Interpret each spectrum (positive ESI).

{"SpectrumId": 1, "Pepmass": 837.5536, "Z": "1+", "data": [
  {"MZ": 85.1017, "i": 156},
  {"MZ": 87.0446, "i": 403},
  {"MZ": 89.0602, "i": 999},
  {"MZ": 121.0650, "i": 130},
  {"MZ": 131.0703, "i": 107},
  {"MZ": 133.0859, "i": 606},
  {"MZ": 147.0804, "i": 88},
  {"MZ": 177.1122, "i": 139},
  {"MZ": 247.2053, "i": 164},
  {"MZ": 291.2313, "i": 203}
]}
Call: Assigned ions: 291.2313 C19H31O2+, 247.2053 C17H27O+, 177.1122 C8H17O4+, 89.0602 C4H9O2+, 87.0446 C4H7O2+, 85.1017 C6H13+. Tentatively CCCCCCCCCc1ccc(OCCOCCOCCOCCOCCOCCOCCOCCOCCOCCOCCOCCOCCOCCO)cc1 or a related isomer (C43H80O15, [M+H]+). Likely class: Phenol ethers. RT 324 s.
Structure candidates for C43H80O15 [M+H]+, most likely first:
CCCCCCCCCc1ccc(OCCOCCOCCOCCOCCOCCOCCOCCOCCOCCOCCOCCOCCOCCO)cc1, p=0.42
CCC(C)CCC(CC)c1ccc(OCCOCCOCCOCCOCCOCCOCCOCCOCCOCCOCCOCCOCCOCCO)cc1, p=0.03
not listed, p=0.55

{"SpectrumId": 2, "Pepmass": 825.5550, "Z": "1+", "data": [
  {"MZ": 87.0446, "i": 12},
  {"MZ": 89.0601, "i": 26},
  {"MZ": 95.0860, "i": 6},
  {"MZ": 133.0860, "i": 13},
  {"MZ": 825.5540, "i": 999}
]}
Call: Ion C40H82NaO15+, likely [M+Na]+ of C40H82O15; structure open. Likely class: Organooxygen compounds. This ion alone may not settle the call. RT 327 s.

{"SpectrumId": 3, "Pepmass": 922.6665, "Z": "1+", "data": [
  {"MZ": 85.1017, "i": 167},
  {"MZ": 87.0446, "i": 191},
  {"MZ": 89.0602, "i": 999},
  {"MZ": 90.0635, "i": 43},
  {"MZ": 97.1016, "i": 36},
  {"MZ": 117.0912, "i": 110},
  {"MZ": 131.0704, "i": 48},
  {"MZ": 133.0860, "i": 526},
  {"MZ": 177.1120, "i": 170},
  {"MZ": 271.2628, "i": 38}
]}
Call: Fragments: 177.1120 C8H17O4+, 89.0602 C4H9O2+, 87.0446 C4H7O2+. Ion C45H96NO17+, likely [M+NH4]+ of C45H92O17; structure open. Likely class: Organooxygen compounds. RT 334 s.
Structure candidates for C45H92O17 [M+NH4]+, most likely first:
CCCCCCCCCCCCCOCCOCCOCCOCCOCCOCCOCCOCCOCCOCCOCCOCCOCCOCCOCCOCCO, p=0.41
CC(C)CCCCCCCCCCOCCOCCOCCOCCOCCOCCOCCOCCOCCOCCOCCOCCOCCOCCOCCOCCO, p=0.03
not listed, p=0.56

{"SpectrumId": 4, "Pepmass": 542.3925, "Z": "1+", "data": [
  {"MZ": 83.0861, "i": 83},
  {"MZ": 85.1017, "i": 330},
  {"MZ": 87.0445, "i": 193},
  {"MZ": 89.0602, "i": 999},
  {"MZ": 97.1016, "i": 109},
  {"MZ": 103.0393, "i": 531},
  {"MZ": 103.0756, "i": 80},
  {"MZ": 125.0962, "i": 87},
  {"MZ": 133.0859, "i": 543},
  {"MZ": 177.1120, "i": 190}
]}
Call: Peaks explained: 103.0393 C4H7O3+, 89.0602 C4H9O2+. Tentatively CCCCCCCCCCOCCOCCOCCOCCOCCOCCOCCOCC(=O)O or a related isomer (C26H52O10, [M+NH4]+). RT 316 s.
Structure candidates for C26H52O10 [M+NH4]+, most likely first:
CCCCCCCCCCOCCOCCOCCOCCOCCOCCOCCOCC(=O)O, p=0.58
not listed, p=0.42

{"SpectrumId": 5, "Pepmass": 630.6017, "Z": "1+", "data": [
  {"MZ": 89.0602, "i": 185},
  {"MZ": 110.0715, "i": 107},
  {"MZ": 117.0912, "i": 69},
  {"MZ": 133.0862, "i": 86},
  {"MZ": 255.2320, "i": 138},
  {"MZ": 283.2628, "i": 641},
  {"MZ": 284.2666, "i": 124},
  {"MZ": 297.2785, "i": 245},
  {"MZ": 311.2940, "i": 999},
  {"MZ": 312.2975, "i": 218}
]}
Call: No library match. Formula candidates: C38H80NO5+ 0.53. The first would be C38H76O5 as [M+NH4]+. Assuming C38H80NO5+: peaks explained: 311.2940 C20H39O2+, 297.2785 C19H37O2+, 283.2628 C18H35O2+, 255.2320 C16H31O2+, 117.0912 C6H13O2+. RT 400 s.

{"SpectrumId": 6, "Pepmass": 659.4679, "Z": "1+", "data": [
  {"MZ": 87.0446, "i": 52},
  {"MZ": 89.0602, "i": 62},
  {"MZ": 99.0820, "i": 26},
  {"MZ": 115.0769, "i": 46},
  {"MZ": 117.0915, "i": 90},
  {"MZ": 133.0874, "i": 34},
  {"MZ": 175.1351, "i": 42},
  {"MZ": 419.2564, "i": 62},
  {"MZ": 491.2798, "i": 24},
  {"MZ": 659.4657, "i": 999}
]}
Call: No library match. No formula scored well. Small ions: 117.0915 C6H13O2+, 89.0602 C4H9O2+, 87.0446 C4H7O2+. RT 430 s.

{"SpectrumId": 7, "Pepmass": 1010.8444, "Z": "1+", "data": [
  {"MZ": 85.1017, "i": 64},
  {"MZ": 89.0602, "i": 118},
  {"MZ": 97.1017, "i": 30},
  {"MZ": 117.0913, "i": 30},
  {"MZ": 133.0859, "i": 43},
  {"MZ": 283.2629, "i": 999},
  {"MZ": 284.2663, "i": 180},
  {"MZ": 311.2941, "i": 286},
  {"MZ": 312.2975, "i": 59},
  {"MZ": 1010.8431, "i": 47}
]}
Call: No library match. No formula scored well. Small ions: 89.0602 C4H9O2+, 85.1017 C6H13+. RT 411 s.

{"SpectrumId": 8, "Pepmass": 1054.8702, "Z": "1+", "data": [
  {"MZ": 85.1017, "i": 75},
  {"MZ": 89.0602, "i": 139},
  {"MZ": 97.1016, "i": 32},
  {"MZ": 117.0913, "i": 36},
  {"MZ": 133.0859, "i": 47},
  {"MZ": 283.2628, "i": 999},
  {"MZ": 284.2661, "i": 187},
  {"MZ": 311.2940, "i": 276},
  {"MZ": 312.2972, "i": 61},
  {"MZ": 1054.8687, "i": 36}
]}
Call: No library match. No formula scored well. Small ions: 89.0602 C4H9O2+, 85.1017 C6H13+. RT 385 s.

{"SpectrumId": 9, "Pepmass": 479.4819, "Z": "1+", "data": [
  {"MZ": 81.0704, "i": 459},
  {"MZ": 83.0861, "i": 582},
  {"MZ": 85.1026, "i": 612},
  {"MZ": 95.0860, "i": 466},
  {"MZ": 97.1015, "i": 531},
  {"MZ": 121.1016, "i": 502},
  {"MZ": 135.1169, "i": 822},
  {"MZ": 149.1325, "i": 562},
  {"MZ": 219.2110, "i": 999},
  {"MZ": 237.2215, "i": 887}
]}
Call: Assigned ions: 237.2215 C16H29O+, 219.2110 C16H27+, 135.1169 C10H15+. Ion C32H63O2+, likely [M+H]+ of C32H62O2; structure open. RT 416 s.
Structure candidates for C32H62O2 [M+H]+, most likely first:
1-O-hexadecyl (9Z)-hexadecenoate, CCCCCCC=CCCCCCCCC(=O)OCCCCCCCCCCCCCCCC, p=0.30
13-methylpentadecyl (Z)-hexadec-9-enoate, CCCCCCC=CCCCCCCCC(=O)OCCCCCCCCCCCCC(C)CC, p=0.05
not listed, p=0.65

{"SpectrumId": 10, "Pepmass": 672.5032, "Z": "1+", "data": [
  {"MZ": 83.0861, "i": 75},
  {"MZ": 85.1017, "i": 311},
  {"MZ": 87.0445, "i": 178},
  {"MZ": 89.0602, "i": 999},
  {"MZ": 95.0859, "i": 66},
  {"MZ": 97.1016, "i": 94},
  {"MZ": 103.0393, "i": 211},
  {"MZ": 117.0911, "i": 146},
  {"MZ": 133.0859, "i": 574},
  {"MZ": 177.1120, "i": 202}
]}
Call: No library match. Formula candidates: C37H70NO9+ 0.65. Small ions: 103.0393 C4H7O3+, 89.0602 C4H9O2+, 85.1017 C6H13+. RT 339 s.

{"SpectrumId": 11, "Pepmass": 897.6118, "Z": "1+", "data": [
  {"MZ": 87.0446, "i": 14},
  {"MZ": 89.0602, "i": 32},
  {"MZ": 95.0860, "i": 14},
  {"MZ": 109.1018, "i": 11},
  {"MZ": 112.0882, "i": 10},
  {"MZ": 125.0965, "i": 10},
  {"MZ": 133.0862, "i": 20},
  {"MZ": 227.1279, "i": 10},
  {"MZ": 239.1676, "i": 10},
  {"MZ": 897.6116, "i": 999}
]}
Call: Tentatively CCCCCCCCCCCCCCOCCOCCOCCOCCOCCOCCOCCOCCOCCOCCOCCOCCOCCOCCOCCO or a related isomer (C44H90O16, [M+Na]+). This ion alone may not settle the call. RT 343 s.

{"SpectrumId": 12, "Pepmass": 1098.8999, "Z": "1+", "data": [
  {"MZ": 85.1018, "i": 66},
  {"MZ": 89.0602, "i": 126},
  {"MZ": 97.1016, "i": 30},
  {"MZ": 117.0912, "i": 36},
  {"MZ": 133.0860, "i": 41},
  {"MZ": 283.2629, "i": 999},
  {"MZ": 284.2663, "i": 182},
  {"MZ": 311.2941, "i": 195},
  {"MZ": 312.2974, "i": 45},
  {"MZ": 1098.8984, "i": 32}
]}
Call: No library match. No formula scored well. Small ions: 89.0602 C4H9O2+, 85.1018 C6H13+. RT 366 s.

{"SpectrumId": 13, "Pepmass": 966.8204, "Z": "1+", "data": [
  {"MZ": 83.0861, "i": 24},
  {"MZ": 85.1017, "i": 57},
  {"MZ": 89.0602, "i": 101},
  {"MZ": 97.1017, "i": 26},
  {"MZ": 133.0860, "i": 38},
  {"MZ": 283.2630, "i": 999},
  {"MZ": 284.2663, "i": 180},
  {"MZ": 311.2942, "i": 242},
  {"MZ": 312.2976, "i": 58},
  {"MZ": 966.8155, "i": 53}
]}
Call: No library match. No formula scored well. Small ions: 89.0602 C4H9O2+, 85.1017 C6H13+. RT 439 s.

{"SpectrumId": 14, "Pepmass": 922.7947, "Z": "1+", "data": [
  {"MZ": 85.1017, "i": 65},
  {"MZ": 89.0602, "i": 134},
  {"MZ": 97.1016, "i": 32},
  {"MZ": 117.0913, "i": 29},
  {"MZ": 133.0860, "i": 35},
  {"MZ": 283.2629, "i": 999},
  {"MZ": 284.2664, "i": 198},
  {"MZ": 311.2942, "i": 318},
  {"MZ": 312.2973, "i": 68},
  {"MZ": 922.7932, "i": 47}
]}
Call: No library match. No formula scored well. Small ions: 89.0602 C4H9O2+, 85.1017 C6H13+. RT 462 s.

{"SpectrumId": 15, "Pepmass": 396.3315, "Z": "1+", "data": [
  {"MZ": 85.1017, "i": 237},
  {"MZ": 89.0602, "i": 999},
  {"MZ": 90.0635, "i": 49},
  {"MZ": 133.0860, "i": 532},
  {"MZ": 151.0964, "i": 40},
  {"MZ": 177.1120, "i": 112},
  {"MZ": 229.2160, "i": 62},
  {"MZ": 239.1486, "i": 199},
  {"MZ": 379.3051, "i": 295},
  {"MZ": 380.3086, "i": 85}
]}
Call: Tentatively 2-[2-[2-[2-(2-decoxyethoxy)ethoxy]ethoxy]ethoxy]ethanol, CCCCCCCCCCOCCOCCOCCOCCOCCO or a related isomer (C20H42O6, [M+NH4]+). Likely class: Organooxygen compounds. RT 315 s.
Structure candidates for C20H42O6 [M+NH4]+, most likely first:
2-[2-[2-[2-(2-decoxyethoxy)ethoxy]ethoxy]ethoxy]ethanol, CCCCCCCCCCOCCOCCOCCOCCOCCO, p=0.51
CCCCC(C)CCCCOCCOCCOCCOCCOCCO, p=0.06
CCCCCCC(C)CCOCCOCCOCCOCCOCCO, p=0.05
CC(C)CCCCCCCOCCOCCOCCOCCOCCO, p=0.04
CCCCCC(C)CCCOCCOCCOCCOCCOCCO, p=0.04
not listed, p=0.30

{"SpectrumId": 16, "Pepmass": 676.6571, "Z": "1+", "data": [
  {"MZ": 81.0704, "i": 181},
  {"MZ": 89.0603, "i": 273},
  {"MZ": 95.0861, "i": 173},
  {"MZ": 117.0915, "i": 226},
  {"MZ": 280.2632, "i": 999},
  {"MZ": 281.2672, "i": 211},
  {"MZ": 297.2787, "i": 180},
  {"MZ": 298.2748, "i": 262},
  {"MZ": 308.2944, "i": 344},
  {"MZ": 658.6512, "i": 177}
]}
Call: Ion C44H86NO3+, likely [M+H]+ of C44H85NO3; structure open. RT 397 s.

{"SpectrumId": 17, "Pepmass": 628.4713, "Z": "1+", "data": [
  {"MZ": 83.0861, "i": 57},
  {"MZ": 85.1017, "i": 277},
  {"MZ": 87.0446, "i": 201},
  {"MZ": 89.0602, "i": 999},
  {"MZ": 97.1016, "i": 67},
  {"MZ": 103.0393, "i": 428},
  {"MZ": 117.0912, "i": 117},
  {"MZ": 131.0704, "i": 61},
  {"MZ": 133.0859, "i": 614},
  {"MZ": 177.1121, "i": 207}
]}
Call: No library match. No formula scored well. Small ions: 103.0393 C4H7O3+, 89.0602 C4H9O2+, 85.1017 C6H13+. RT 338 s.

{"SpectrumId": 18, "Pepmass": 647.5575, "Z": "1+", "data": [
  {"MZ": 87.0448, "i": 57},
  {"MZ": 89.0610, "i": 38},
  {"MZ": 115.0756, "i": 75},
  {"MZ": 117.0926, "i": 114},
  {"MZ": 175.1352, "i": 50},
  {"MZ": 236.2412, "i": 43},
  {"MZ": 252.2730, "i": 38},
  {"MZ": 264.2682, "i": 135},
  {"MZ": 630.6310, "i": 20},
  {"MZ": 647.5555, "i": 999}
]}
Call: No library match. No formula scored well. Small ions: 115.0756 C6H11O2+, 87.0448 C4H7O2+. RT 431 s.

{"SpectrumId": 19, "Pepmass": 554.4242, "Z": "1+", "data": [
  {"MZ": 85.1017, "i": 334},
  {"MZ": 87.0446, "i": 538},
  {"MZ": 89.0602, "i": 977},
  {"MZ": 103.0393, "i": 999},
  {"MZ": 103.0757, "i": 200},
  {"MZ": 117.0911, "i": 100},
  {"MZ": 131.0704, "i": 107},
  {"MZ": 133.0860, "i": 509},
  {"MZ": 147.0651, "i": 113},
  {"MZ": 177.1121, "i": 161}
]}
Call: Ion C28H60NO9+, likely [M+NH4]+ of C28H56O9; structure open. RT 344 s.
Structure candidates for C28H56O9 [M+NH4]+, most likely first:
CCCCCCCCCCCCCCOCCOCCOCCOCCOCCOCCOCC(=O)O, p=0.36
CCCCCCCCCCCCC(C)OCCOCCOCCOCCOCCOCCOCC(=O)O, p=0.10
not listed, p=0.54

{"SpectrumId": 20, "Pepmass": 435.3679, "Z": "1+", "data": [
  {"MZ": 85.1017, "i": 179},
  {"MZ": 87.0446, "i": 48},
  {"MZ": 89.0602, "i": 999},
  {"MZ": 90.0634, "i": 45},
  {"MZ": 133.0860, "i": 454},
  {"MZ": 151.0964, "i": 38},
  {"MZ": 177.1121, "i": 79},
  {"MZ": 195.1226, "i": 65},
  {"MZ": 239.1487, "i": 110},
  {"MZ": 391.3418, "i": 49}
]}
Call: Tentatively CCCCCCCCCCCCCCOCCOCCOCCOCCOCCO or a related isomer (C24H50O6, [M+H]+). Likely class: Organooxygen compounds. RT 347 s.
Structure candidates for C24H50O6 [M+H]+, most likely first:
CCCCCCCCCCCCCCOCCOCCOCCOCCOCCO, p=0.57
not listed, p=0.43

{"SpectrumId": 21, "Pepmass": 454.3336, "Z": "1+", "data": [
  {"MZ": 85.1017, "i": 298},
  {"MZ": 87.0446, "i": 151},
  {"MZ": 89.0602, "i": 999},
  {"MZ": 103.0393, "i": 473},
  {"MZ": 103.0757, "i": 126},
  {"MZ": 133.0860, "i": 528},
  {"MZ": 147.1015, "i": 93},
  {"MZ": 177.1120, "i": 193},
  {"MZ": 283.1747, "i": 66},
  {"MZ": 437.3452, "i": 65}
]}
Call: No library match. No formula scored well. Small ions: 103.0393 C4H7O3+, 89.0602 C4H9O2+, 85.1017 C6H13+. RT 317 s.

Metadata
Source: Homo sapiens
Mass spectrometer: Q Exactive
Preparation in this study: Swabs extracted in solvent and analysed by LC-MS/MS on a Q Exactive.
Material: skin swab
Project: MS Group 3 through 3
MassIVE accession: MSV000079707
